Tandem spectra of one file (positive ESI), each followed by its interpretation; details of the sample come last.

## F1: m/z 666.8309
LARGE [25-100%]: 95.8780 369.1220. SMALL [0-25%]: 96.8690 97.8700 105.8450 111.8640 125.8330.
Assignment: Likely inorganic or metal-containing ion. RT 2531 s.

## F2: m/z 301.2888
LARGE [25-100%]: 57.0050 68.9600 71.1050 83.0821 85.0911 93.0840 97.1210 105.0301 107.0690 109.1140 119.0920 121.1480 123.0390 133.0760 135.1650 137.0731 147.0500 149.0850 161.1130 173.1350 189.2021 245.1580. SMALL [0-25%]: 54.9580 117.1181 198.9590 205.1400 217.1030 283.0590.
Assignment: Not annotated. RT 2531 s.

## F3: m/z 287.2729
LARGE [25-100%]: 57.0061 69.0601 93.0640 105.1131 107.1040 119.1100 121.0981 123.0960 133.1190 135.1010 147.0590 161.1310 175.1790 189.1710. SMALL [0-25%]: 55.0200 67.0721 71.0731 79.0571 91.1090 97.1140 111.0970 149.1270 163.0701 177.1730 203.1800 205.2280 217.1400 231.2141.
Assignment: Ion formula C21H35+; adduct and structure open. This scan alone may not settle the call. Some main peaks are unassigned, so the spectrum may be mixed. RT 2532 s.

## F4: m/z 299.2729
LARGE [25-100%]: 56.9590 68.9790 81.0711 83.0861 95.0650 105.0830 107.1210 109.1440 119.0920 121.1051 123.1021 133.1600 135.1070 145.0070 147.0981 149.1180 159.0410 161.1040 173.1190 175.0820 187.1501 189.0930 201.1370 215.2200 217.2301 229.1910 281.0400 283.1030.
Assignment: Unassigned. RT 2532 s.

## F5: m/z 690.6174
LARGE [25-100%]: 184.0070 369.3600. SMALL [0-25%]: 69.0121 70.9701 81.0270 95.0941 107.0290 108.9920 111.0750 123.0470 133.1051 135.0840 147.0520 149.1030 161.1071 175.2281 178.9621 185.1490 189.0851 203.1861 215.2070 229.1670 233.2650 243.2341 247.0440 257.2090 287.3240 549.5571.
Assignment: Tentative composition C47H80NO2+. This scan alone may not settle the call. RT 2532 s.

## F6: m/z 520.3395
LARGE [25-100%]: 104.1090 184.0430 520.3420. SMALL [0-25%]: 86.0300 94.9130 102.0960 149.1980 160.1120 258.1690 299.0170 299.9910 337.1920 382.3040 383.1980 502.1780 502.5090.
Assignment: Tentative composition C26H51NO7P+. Class: Glycerophospholipids. RT 2532 s.

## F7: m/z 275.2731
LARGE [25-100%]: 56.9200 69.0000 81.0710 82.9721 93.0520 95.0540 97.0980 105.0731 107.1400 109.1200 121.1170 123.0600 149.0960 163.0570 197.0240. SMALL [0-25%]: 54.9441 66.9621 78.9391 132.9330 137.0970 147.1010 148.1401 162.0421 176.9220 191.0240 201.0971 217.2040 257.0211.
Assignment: No annotation. RT 2532 s.

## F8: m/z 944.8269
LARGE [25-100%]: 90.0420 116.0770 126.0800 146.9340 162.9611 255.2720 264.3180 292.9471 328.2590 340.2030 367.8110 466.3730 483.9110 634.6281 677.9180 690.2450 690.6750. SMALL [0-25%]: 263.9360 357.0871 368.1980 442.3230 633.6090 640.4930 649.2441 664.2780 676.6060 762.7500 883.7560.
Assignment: Tentative composition C59H110NO7+. This ion alone may not settle the call. Some main peaks are unassigned, so the spectrum may be mixed. RT 2532 s.

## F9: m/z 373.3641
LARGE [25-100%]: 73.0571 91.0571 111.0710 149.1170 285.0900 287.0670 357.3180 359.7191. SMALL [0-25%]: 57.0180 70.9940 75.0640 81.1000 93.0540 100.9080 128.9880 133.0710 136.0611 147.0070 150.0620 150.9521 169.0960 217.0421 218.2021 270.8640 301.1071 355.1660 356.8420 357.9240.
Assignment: No confident match or formula. RT 2532 s.

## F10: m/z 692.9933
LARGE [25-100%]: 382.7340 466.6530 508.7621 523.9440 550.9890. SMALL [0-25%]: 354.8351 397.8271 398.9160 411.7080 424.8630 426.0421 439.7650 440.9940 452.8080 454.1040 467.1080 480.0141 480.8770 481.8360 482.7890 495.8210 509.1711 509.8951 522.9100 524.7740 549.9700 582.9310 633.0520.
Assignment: Likely inorganic or metal-containing ion. RT 2532 s.

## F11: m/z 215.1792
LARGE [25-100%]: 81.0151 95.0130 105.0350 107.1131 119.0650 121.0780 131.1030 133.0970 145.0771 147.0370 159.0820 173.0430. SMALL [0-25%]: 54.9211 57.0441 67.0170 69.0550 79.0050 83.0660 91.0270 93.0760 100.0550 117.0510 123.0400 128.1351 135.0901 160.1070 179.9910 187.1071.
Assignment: Not annotated. RT 2533 s.

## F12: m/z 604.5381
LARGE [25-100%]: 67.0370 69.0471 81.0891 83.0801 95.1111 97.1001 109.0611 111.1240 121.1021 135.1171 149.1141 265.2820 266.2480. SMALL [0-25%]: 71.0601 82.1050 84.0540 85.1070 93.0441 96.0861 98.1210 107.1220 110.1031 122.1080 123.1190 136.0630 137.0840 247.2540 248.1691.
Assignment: No confident match or formula. RT 2533 s.

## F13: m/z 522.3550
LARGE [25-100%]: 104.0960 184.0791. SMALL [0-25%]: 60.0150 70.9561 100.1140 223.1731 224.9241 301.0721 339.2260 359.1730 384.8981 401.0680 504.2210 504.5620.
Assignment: Tentative composition C26H53NO7P+. This scan alone may not settle the call. Some main peaks are unassigned, so the spectrum may be mixed. RT 2533 s.

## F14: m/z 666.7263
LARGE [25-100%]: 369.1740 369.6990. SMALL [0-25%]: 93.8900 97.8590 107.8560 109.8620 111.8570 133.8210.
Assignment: Likely inorganic or metal-containing ion. RT 2533 s.

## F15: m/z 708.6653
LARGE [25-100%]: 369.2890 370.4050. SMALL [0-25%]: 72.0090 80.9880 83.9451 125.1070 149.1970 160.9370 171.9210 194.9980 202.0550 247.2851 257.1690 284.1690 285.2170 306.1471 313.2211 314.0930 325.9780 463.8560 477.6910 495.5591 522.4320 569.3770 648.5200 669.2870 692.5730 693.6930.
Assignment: Tentative composition C48H86NO2+. Some main peaks are unassigned, so the spectrum may be mixed. RT 2534 s.

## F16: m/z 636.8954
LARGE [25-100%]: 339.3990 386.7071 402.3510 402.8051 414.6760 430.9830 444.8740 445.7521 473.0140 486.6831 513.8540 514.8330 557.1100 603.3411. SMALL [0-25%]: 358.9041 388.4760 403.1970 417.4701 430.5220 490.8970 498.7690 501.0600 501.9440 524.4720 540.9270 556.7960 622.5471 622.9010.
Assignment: Likely inorganic or metal-containing ion. RT 2534 s.

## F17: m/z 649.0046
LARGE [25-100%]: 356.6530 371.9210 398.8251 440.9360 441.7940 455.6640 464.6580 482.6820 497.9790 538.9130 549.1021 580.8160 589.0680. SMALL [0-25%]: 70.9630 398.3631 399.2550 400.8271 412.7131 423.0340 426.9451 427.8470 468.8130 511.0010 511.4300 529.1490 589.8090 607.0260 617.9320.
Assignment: Likely inorganic or metal-containing ion. RT 2534 s.

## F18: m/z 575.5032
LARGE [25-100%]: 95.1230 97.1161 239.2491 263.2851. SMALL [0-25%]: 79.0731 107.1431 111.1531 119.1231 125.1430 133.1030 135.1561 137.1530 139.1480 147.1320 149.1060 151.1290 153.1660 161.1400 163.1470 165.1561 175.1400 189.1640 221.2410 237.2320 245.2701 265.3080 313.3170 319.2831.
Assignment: Ion formula C37H67O4+; adduct and structure open. This scan alone may not settle the call. RT 2534 s.

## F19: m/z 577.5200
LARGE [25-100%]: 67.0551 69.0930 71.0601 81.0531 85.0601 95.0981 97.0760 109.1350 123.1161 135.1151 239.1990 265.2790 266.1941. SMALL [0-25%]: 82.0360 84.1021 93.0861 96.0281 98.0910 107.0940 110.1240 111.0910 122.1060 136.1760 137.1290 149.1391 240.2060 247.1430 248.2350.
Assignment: Tentative composition C37H69O4+. This scan alone may not settle the call. Some main peaks are unassigned, so the spectrum may be mixed. RT 2534 s.

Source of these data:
Organism: Homo sapiens
Acquired on: Orbitrap Eclipse
Study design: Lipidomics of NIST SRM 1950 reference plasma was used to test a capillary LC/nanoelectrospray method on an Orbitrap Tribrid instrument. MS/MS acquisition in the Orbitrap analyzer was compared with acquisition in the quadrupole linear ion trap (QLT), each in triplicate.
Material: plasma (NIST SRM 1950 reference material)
Method: MS/MS in quadrupole linear ion trap
Project: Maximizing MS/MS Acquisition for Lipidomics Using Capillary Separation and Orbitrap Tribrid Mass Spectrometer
